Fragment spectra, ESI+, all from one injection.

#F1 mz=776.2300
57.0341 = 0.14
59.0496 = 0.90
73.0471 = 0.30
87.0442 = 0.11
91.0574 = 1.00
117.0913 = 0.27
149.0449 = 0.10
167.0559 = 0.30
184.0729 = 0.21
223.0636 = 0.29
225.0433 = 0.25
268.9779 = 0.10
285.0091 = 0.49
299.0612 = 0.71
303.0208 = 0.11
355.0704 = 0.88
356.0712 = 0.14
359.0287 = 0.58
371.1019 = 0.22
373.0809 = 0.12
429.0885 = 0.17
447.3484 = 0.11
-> Reads as siloxane background ion. Estimated probability 0.95. Retention 7.6 min.

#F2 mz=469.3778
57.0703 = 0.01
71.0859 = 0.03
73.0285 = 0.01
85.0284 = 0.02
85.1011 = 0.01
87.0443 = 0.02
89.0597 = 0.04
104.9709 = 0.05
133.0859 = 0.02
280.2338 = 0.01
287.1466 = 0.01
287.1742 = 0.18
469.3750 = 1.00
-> Likely formula C26H55O3P ([M+Na]+, ion C26H55NaO3P+). Estimated probability 0.81. Retention 7.2 min.
Peaks:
57.0703 C4H9+
71.0859 C5H11+
85.1011 C6H13+
104.9709 H3NaO3P+
287.1742 C13H29NaO3P+
469.3750 C26H55NaO3P+ precursor
Structure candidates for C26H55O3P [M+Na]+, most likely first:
ditridecyl hydrogen phosphite, CCCCCCCCCCCCCOP(O)OCCCCCCCCCCCCC (0.33)
bis(11-methyldodecyl) hydrogen phosphite, CC(C)CCCCCCCCCCOP(O)OCCCCCCCCCCC(C)C (0.11)
something else (0.56)

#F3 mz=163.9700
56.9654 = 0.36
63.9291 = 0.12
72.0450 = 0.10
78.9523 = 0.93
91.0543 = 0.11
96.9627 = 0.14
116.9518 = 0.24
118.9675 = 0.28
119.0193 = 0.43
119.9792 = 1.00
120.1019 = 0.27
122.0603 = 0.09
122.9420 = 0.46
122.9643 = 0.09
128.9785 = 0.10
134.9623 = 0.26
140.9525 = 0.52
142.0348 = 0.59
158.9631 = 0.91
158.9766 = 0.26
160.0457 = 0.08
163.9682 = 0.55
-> Mass differences fit CO2 to 119.9792. Retention 8.8 min.

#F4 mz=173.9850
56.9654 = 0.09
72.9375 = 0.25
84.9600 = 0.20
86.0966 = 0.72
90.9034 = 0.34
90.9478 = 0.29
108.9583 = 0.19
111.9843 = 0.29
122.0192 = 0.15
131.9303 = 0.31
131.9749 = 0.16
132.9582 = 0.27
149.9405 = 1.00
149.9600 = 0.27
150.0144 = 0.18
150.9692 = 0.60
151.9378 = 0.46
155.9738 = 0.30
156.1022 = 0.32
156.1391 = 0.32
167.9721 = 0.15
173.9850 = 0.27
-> Mass differences fit H2O to 155.9738, C2H2O to 131.9749. Retention 8.9 min.

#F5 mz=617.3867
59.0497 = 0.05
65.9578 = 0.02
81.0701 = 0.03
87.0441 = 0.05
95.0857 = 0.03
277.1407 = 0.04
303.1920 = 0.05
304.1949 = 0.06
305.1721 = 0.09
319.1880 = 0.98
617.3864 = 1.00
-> By mass alone: 87.0441 C4H7O2+, 59.0497 C3H7O+. Retention 7.2 min.

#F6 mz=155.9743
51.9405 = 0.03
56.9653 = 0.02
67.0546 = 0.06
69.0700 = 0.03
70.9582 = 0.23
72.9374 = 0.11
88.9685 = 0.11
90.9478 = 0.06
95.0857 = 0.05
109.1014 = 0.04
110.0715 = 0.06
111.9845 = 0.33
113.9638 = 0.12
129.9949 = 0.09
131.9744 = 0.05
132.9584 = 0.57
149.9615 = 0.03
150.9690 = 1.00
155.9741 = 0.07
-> Reads as inorganic or metal-containing ion. Estimated probability 0.80. Retention 8.9 min.

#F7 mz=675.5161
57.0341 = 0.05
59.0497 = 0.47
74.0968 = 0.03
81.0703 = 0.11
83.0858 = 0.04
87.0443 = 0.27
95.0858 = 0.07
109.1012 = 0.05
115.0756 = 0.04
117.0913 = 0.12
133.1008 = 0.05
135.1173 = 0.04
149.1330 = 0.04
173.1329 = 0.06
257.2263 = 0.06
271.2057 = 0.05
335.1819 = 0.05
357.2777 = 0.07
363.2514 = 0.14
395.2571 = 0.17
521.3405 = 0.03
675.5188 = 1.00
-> By mass alone: 173.1329 C13H17+, 149.1330 C11H17+, 135.1173 C10H15+, 109.1012 C8H13+, 95.0858 C7H11+, 87.0443 C4H7O2+, 83.0858 C6H11+, 81.0703 C6H9+, 74.0968 C4H12N+, 59.0497 C3H7O+, 57.0341 C3H5O+. Retention 6.7 min.

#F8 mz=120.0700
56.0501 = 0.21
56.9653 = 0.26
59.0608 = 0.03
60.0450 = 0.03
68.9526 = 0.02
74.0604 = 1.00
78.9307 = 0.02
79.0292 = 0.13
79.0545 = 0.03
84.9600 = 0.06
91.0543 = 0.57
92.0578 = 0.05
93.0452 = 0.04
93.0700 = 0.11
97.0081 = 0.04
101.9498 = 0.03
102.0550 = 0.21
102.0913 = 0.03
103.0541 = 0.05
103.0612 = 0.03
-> By mass alone: 91.0543 C7H7+, 79.0292 C4H3N2+. Retention 8.8 min.

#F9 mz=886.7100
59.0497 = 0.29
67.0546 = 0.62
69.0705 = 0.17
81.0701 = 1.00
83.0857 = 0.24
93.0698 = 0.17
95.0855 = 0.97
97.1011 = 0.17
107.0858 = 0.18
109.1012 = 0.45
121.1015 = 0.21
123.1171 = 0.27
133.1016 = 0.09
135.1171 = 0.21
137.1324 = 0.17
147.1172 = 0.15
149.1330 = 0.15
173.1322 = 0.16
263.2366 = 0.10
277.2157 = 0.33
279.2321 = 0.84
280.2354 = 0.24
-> By mass alone: 173.1322 C13H17+, 149.1330 C11H17+, 147.1172 C11H15+, 137.1324 C10H17+, 135.1171 C10H15+, 123.1171 C9H15+, 109.1012 C8H13+, 107.0858 C8H11+, 97.1011 C7H13+, 95.0855 C7H11+, 93.0698 C7H9+, 83.0857 C6H11+, 81.0701 C6H9+, 69.0705 C5H9+, 67.0546 C5H7+, 59.0497 C3H7O+. Retention 7.1 min.

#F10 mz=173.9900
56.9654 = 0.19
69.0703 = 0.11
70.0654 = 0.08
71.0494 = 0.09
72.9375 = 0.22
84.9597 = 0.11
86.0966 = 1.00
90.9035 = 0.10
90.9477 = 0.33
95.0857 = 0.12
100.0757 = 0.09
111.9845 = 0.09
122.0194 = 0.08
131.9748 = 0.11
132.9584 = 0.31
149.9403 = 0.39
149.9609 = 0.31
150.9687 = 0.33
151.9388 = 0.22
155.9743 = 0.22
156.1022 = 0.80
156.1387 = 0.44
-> No confident match or formula. Retention 8.8 min.

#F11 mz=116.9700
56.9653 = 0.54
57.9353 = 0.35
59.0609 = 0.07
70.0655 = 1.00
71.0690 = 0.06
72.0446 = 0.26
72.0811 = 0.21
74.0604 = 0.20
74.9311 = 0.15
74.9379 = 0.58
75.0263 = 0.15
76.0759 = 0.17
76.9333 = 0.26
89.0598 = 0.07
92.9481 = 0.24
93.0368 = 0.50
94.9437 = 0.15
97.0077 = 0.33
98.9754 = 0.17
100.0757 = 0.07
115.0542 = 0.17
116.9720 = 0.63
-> Not annotated. Retention 8.8 min.

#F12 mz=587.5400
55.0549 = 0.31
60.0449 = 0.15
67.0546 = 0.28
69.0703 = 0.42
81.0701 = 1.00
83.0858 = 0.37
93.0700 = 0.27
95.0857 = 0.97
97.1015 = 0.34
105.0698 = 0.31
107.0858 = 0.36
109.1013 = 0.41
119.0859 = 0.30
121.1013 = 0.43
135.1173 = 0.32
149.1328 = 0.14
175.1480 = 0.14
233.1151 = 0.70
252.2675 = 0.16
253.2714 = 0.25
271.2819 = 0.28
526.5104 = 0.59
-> By mass alone: 149.1328 C11H17+, 135.1173 C10H15+, 119.0859 C9H11+, 109.1013 C8H13+, 107.0858 C8H11+, 105.0698 C8H9+, 97.1015 C7H13+, 95.0857 C7H11+, 93.0700 C7H9+, 83.0858 C6H11+, 81.0701 C6H9+, 69.0703 C5H9+, 67.0546 C5H7+, 60.0449 C2H6NO+, 55.0549 C4H7+. Retention 7.6 min.

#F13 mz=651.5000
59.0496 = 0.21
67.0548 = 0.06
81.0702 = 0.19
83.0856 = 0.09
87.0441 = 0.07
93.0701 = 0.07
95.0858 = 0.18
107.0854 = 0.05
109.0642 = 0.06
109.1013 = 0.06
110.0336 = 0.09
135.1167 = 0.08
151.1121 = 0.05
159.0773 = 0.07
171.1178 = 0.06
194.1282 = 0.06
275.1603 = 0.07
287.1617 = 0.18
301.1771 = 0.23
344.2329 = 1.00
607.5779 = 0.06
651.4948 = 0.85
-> By mass alone: 171.1178 C13H15+, 135.1167 C10H15+, 109.1013 C8H13+, 107.0854 C8H11+, 95.0858 C7H11+, 93.0701 C7H9+, 87.0441 C4H7O2+, 83.0856 C6H11+, 81.0702 C6H9+, 67.0548 C5H7+, 59.0496 C3H7O+. Retention 7.0 min.

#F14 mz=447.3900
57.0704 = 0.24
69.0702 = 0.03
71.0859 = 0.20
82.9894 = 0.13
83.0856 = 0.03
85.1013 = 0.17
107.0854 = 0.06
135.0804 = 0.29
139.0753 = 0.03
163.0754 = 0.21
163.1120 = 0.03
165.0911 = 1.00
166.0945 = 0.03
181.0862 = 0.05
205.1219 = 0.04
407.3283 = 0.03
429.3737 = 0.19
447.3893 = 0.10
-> By mass alone: 107.0854 C8H11+, 85.1013 C6H13+, 71.0859 C5H11+, 57.0704 C4H9+. Formula candidates: C23H51N4O4+ (score 0.42, explains 85%). Retention 7.1 min.

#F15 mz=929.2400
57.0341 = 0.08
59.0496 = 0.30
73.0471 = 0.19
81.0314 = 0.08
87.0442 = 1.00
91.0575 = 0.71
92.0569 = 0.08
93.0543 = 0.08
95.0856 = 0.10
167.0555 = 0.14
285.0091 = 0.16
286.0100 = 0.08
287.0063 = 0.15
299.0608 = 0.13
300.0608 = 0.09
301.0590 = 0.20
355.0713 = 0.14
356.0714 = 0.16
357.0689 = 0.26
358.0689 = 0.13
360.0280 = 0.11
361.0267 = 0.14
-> By mass alone: 95.0856 C7H11+, 93.0543 C3H9O3+, 87.0442 C4H7O2+, 59.0496 C3H7O+, 57.0341 C3H5O+. Retention 7.4 min.

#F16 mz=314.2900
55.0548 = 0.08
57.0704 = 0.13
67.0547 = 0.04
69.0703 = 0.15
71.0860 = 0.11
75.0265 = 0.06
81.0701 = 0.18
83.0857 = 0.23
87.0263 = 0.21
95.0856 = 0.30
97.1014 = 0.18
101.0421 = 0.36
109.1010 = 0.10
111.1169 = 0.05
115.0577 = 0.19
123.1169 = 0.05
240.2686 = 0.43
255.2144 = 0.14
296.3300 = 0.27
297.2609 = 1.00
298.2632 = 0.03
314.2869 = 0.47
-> By mass alone: 109.1010 C8H13+, 97.1014 C7H13+, 95.0856 C7H11+, 83.0857 C6H11+, 81.0701 C6H9+, 71.0860 C5H11+, 69.0703 C5H9+, 57.0704 C4H9+, 55.0548 C4H7+. Retention 7.6 min.

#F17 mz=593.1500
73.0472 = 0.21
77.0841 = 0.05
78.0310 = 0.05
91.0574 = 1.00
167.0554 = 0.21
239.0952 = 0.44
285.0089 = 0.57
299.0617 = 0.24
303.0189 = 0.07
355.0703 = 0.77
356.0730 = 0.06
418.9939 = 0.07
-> Reads as siloxane background ion. Estimated probability 0.95. Retention 8.5 min.

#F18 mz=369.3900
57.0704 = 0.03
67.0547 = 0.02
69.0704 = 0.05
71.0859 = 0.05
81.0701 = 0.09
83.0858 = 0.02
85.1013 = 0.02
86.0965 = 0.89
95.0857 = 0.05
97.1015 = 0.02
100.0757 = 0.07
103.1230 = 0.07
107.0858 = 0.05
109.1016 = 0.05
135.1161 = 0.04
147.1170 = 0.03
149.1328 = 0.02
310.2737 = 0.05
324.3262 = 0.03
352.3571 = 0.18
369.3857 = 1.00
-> By mass alone: 109.1016 C8H13+, 107.0858 C8H11+, 103.1230 C5H15N2+, 95.0857 C7H11+, 86.0965 C5H12N+, 81.0701 C6H9+, 71.0859 C5H11+, 69.0704 C5H9+. Retention 7.3 min.

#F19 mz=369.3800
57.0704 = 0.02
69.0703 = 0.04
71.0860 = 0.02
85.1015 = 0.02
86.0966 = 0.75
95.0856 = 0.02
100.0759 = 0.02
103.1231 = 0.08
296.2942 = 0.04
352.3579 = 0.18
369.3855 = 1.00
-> By mass alone: 103.1231 C5H15N2+, 86.0966 C5H12N+, 69.0703 C5H9+. Retention 6.8 min.

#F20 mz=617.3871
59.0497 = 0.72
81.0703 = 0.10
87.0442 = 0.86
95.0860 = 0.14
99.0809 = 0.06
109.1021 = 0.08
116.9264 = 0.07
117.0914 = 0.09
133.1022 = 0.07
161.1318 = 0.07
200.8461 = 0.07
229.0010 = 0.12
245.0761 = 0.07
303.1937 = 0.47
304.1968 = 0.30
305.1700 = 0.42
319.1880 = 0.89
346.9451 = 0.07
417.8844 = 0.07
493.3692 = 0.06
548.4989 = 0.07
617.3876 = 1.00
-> By mass alone: 161.1318 C12H17+, 117.0914 C6H13O2+, 109.1021 C8H13+, 99.0809 C6H11O+, 95.0860 C7H11+, 87.0442 C4H7O2+, 81.0703 C6H9+, 59.0497 C3H7O+. Retention 7.5 min.

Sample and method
MS platform: Q Exactive
Run type: blank
Method: C18 positive ESI, Q Exactive
Project: Amerindians UrbanizationGradient
Keywords: feces, urine, skin, urban
